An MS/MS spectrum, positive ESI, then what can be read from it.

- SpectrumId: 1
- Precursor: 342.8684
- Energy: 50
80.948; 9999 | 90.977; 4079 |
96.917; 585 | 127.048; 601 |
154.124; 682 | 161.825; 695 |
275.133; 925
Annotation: Probably not a sample metabolite as such: salt cluster ion, C3H3O6Cl2Na6+. Confidence 0.95. It comes off at 497 s.

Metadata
Organism: Escherichia coli
Instrument: Thermo Orbitrap Exploris 240
Sample metadata: strain: clinical isolate; treatment: untreated growth control; material: culture supernatant; time: 2 h; sample source: E coli bacteria medium supernatant
Study: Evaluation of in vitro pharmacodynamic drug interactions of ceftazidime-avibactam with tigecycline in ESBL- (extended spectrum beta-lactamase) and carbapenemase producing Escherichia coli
